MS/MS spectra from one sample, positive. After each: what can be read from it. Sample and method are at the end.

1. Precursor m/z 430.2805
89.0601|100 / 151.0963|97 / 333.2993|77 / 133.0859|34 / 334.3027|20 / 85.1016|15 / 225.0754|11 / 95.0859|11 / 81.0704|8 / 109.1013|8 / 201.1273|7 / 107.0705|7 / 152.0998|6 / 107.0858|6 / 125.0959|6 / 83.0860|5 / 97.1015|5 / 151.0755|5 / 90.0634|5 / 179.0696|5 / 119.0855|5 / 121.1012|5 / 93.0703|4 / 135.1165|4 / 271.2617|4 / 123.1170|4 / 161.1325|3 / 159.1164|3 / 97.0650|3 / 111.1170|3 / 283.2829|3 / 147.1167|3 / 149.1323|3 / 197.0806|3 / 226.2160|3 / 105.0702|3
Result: Tentatively 2-[2-(2-tridecoxyethoxy)ethoxy]ethyl hydrogen sulfate, CCCCCCCCCCCCCOCCOCCOCCOS(=O)(=O)O or a related isomer (C19H40O7S, [M+NH4]+). RT = 337 s.
Structure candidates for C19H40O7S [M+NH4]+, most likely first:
2-[2-(2-tridecoxyethoxy)ethoxy]ethyl hydrogen sulfate, CCCCCCCCCCCCCOCCOCCOCCOS(=O)(=O)O, p=0.70
none of these, p=0.30
Annotated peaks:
81.0704 C6H9+
83.0860 C6H11+
85.1016 C6H13+
89.0601 C4H9O2+
93.0703 C7H9+
95.0859 C7H11+
97.1015 C7H13+
107.0705 C4H11O3+
107.0858 C8H11+
109.1013 C8H13+
119.0855 C9H11+
121.1012 C9H13+
125.0959 C8H13O+
133.0859 C6H13O3+
135.1165 C10H15+
151.0755 C9H11O2+
151.0963 C6H15O4+
179.0696 C10H11O3+
201.1273 C14H17O+
333.2993 C19H41O4+ (H3NO3S lost)

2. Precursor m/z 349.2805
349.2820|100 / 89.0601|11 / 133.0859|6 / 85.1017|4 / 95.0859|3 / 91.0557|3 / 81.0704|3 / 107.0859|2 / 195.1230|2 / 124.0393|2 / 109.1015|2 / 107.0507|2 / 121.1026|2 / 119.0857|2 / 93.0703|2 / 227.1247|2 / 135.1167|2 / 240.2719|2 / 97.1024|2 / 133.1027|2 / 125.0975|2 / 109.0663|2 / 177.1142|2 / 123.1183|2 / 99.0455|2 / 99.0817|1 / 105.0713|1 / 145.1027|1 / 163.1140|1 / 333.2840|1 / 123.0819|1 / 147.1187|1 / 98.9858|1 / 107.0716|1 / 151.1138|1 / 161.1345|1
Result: Best ion formula, uncertain: C19H38N2NaO2+. Another ion of the same compound would help confirm this. RT = 322 s

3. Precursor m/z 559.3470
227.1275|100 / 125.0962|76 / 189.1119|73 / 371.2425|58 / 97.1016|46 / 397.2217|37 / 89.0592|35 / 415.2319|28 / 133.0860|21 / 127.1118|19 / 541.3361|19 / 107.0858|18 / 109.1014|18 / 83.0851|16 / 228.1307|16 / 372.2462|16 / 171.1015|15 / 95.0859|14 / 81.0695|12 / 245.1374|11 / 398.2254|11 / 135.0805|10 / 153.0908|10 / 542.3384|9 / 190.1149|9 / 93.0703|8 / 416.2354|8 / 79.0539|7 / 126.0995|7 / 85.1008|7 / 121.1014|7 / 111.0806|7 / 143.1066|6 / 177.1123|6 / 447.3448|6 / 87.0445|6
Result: Best ion formula, uncertain: C29H51O10+. RT = 323 s.
Annotated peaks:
79.0539 C6H7+
81.0695 C6H9+
83.0851 C6H11+
85.1008 C6H13+
87.0445 C4H7O2+
89.0592 C4H9O2+
93.0703 C7H9+
95.0859 C7H11+
97.1016 C7H13+
107.0858 C8H11+
109.1014 C8H13+
111.0806 C7H11O+
121.1014 C9H13+
125.0962 C8H13O+
127.1118 C8H15O+
133.0860 C6H13O3+
135.0805 C9H11O+
143.1066 C8H15O2+
153.0908 C9H13O2+
171.1015 C9H15O3+
177.1123 C8H17O4+
189.1119 C9H17O4+
227.1275 C12H19O4+
371.2425 C20H35O6+
397.2217 C21H33O7+
415.2319 C21H35O8+
541.3361 C29H49O9+ (H2O lost)

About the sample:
Source given for the study: environmental samples
Acquired on: Q Exactive
Setting: roommates apartment
Extract: 50% ethanol swab
Material: surface swab
Data set: MS Human Habitat Group 4
